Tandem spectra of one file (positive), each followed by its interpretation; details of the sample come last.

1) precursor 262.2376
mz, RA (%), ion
56.0498, 6.0, C3H6N+
62.0675, 4.2, 
74.0601, 7.9, C3H8NO+
88.0756, 31.8, C4H10NO+
118.0867, 6.0, C5H12NO2+
122.0811, 5.4, C4H12NO3+
211.0907, 4.6, 
214.2168, 39.8, C13H28NO+
245.0926, 8.5, 
262.2381, 100.0, precursor
-> [M+H]+ of C14H31NO3; a weak lead is N,N-bis(2-hydroxyethyl)decan-1-amine oxide, CCCCCCCCCC[N+]([O-])(CCO)CCO or something close to it. (p = 0.61). tR 2.6 min.
Candidates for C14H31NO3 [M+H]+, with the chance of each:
- N,N-bis(2-hydroxyethyl)decan-1-amine oxide, CCCCCCCCCC[N+]([O-])(CCO)CCO 0.61
- none of these 0.39

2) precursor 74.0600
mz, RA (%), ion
56.0498, 77.6, C3H6N+
57.0338, 31.2, C3H5O+
57.0702, 3.4, 
70.0651, 1.8, 
74.0600, 100.0, precursor
-> Tentatively Aminoacetone, CC(=O)CN (C3H7NO, [M+H]+). (p = 0.52). tR 2.5 min.
Candidates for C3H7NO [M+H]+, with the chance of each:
- Aminoacetone, CC(=O)CN 0.52
- none of these 0.48

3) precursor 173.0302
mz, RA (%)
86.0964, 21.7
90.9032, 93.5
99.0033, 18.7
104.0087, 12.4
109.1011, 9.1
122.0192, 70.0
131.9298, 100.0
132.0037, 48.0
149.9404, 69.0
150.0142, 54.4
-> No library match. No confident formula. tR 2.2 min.

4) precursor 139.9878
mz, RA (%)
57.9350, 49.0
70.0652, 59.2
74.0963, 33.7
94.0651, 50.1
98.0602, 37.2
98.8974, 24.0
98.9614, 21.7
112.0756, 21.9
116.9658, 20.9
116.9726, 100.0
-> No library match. No confident formula. tR 2.5 min.

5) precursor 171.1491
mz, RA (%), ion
55.0546, 28.5, C4H7+
72.0444, 92.8, C3H6NO+
72.0808, 33.9, C4H10N+
83.0855, 24.9, C6H11+
84.0444, 65.4, C4H6NO+
86.0964, 20.6, C5H12N+
89.0709, 85.8, C3H9N2O+
98.0963, 17.9, C6H12N+
130.0499, 42.7, 
171.1491, 100.0, precursor
-> C9H19N2O+; most likely C9H18N2O as [M+H]+. No structure assigned. (p = 0.85). tR 2.3 min.
Candidates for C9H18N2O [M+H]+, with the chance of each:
- 3-Cyclohexyl-1,1-dimethylurea, CN(C)C(=O)NC1CCCCC1 0.23
- none of these 0.77

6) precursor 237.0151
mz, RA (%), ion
61.0109, 55.1, C2H5S+
67.0543, 3.1, 
86.0058, 10.7, C3H4NS+
98.9753, 3.2, 
152.0164, 24.6, C7H6NOS+
177.0117, 77.7, C8H5N2OS+
191.0276, 3.5, C9H7N2OS+
193.0283, 3.3, 
193.9732, 4.6, 
237.0152, 100.0, precursor
-> Tentatively 2-(4,5-dihydro-1,3-thiazol-2-yl)-1,3-benzothiazol-6-ol, Oc1ccc2nc(C3=NCCS3)sc2c1 (C10H8N2OS2, [M+H]+). Class: Benzothiazoles. (p = 0.52). tR 2.5 min.
Candidates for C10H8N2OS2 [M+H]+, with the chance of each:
- 2-(4,5-dihydro-1,3-thiazol-2-yl)-1,3-benzothiazol-6-ol, Oc1ccc2nc(C3=NCCS3)sc2c1 0.52
- 2-(4,5-dihydro-1,3-thiazol-2-yl)-1,2-benzothiazol-3-one, O=c1c2ccccc2sn1C1=NCCS1 0.04
- 2-(4,5-dihydro-1,3-thiazol-2-yl)-1,3-benzothiazol-4-ol, Oc1cccc2sc(C3=NCCS3)nc12 0.04
- none of these 0.40

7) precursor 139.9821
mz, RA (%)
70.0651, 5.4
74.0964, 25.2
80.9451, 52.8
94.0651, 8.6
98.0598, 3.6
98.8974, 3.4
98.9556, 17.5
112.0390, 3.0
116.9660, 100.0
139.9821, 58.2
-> Likely inorganic or metal-containing ion. (p = 0.80). tR 2.2 min.

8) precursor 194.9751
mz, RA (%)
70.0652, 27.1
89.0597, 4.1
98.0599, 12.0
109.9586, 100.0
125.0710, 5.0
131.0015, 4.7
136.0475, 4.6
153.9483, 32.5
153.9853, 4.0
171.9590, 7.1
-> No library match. No confident formula. tR 2.3 min.

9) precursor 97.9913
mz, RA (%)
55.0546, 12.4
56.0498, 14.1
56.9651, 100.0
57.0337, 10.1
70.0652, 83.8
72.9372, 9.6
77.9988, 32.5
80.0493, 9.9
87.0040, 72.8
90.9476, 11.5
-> Probably not a sample metabolite as such: magnesium adduct ion, MgC2H4NS+. (p = 0.91). tR 2.2 min.

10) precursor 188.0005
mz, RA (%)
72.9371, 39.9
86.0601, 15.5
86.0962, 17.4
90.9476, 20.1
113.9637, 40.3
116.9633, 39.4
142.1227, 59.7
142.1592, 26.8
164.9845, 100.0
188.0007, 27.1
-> Likely inorganic or metal-containing ion. (p = 0.80). tR 2.4 min.

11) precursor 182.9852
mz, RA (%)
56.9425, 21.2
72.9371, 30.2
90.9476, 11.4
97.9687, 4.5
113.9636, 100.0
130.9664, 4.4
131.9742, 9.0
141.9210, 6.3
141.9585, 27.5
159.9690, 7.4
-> Likely inorganic or metal-containing ion. (p = 0.80). tR 2.3 min.

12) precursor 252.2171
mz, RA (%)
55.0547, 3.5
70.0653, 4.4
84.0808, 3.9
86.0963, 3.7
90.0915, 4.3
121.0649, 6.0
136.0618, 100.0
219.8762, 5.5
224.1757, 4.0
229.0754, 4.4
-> Ion formula probably C12H30NO4+. A better scan would help confirm this. tR 2.5 min.

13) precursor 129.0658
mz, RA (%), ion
56.0498, 4.9, C3H6N+
72.0445, 2.1, 
83.0604, 22.6, C4H7N2+
83.0681, 6.1, 
84.0444, 100.0, C4H6NO+
84.0808, 16.2, 
129.0659, 18.5, precursor
-> [M+H-H2O]+ of C5H10N2O3; probably Glutamine, NC(=O)CCC(N)C(=O)O or a near isomer. (p = 0.82). tR 2.5 min.
Candidates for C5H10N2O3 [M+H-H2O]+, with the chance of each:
- Glutamine, NC(=O)CCC(N)C(=O)O 0.45
- none of these 0.55

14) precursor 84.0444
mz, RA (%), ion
53.0025, 0.8, 
55.0545, 1.1, 
56.0498, 33.1, C3H6N+
67.0543, 1.0, 
69.0575, 0.7, 
84.0444, 100.0, precursor
-> C4H6NO+; most likely C4H5NO as [M+H]+. No structure assigned. (p = 0.80). tR 2.4 min.

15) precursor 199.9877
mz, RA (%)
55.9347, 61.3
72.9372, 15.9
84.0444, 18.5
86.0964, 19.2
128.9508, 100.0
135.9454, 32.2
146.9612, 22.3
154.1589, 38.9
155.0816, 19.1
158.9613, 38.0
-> Likely inorganic or metal-containing ion. (p = 0.80). tR 2.4 min.

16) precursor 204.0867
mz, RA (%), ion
60.0446, 26.5, C2H6NO+
69.0335, 19.5, C4H5O+
84.0444, 100.0, C4H6NO+
96.0445, 22.3, C5H6NO+
98.0601, 20.3, C5H8NO+
126.0550, 83.2, C6H8NO2+
138.0550, 77.5, C7H8NO2+
144.0656, 35.1, C6H10NO3+
145.0076, 36.4, 
163.0180, 49.1, 
-> Tentatively N-acetylglucosamine, CC(=O)NC1C(O)OC(CO)C(O)C1O (C8H15NO6, [M+H-H2O]+). Class: Organooxygen compounds. (p = 0.56). tR 2.3 min.
Candidates, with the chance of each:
- N-acetylglucosamine, CC(=O)NC1C(O)OC(CO)C(O)C1O as [M+H-H2O]+ 0.56
- N-Acetyl-glucopyranosylamine, CC(=O)NC1OC(CO)C(O)C(O)C1O as [M+H-H2O]+ 0.10
- CC1=NC2C(O1)OC(CO)C(O)C2O as [M+H]+ 0.04
- none of these 0.30

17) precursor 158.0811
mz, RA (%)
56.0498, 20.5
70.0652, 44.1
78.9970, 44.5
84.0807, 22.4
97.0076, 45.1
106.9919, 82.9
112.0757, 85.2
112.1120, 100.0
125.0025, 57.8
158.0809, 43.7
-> The ion is C7H12NO3+. tR 2.4 min.

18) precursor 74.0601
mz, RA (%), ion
56.0498, 87.0, C3H6N+
57.0338, 33.3, C3H5O+
57.0701, 3.9, 
74.0600, 100.0, precursor
-> Tentatively Aminoacetone, CC(=O)CN (C3H7NO, [M+H]+). (p = 0.52). tR 2.3 min.
Candidates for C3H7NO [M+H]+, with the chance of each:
- Aminoacetone, CC(=O)CN 0.52
- none of these 0.48

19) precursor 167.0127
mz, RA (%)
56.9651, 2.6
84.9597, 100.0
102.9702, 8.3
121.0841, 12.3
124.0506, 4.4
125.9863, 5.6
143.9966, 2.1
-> Likely inorganic or metal-containing ion. (p = 0.80). tR 2.2 min.

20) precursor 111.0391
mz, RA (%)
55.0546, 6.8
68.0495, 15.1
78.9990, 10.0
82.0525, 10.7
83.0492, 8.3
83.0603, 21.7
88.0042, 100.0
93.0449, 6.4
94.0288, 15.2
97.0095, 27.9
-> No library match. No confident formula. tR 2.2 min.

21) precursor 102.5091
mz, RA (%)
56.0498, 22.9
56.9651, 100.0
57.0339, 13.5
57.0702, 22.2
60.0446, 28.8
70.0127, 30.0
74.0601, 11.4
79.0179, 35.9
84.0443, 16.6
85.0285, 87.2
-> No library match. No confident formula. tR 2.5 min.

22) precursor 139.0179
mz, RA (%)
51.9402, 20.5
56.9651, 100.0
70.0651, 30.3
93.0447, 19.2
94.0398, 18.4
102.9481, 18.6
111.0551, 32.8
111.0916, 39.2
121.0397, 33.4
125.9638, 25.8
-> Likely inorganic or metal-containing ion. A better scan would help confirm this. (p = 0.78). tR 2.4 min.

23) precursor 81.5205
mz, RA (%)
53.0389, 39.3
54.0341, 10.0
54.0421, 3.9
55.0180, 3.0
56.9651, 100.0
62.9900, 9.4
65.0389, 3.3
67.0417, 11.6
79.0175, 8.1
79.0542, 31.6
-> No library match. No confident formula. tR 2.2 min.

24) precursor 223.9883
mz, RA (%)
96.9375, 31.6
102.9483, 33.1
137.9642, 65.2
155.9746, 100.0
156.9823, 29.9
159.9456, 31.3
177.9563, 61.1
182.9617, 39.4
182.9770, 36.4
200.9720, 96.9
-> Likely inorganic or metal-containing ion. A better scan would help confirm this. (p = 0.78). tR 2.1 min.

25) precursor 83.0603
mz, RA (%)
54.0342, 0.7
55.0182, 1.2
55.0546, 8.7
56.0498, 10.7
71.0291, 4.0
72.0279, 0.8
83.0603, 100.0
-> C4H7N2+; most likely C4H6N2 as [M+H]+. No structure assigned. tR 2.2 min.

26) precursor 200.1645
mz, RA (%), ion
55.9347, 51.0, 
67.0543, 47.3, C5H7+
69.0700, 47.9, C5H9+
81.0699, 100.0, C6H9+
84.0444, 41.4, C4H6NO+
95.0855, 92.1, C7H11+
128.9508, 89.0, 
154.1589, 62.3, C10H20N+
158.9612, 47.6, 
200.1642, 76.7, precursor
-> Ion formula probably C11H22NO2+. (p = 0.69). tR 2.5 min.
Candidates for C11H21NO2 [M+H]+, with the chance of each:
- 2-aminoundec-10-enoic acid, C=CCCCCCCCC(N)C(=O)O 0.14
- none of these 0.86

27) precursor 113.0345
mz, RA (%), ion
53.0025, 1.1, 
67.0543, 1.6, 
68.0496, 1.3, 
69.0335, 29.1, 
70.0288, 44.9, C3H4NO+
70.0651, 1.0, 
95.0239, 4.0, C4H3N2O+
96.0079, 27.3, C4H2NO2+
96.0443, 1.1, 
113.0345, 100.0, precursor
-> [M+H]+ of C4H4N2O2; a weak lead is Uracil, O=c1cc[nH]c(=O)[nH]1 or something close to it. (p = 0.58). tR 2.2 min.
Candidates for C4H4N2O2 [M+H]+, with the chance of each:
- Uracil, O=c1cc[nH]c(=O)[nH]1 0.40
- none of these 0.60

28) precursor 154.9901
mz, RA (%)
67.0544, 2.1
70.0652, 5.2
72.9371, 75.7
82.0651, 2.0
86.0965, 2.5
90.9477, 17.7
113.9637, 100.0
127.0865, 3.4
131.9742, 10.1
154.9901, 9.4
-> Likely inorganic or metal-containing ion. (p = 0.80). tR 2.6 min.

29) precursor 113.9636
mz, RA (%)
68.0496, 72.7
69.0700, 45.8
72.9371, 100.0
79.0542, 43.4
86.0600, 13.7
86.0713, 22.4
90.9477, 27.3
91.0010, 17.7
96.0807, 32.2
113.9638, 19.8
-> Probably not a sample metabolite as such: iron adduct ion, FeC2H4NO+. (p = 0.97). tR 2.4 min.

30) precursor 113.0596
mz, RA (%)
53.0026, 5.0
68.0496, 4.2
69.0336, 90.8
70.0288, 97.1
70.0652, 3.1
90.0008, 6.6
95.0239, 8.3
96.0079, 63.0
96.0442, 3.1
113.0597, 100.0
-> The ion is C6H9O2+. tR 2.5 min.

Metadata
Instrument: Q Exactive
Run type: blank
Method: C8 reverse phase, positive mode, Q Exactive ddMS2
Study: Mice GIMap Small-Intestine Positive
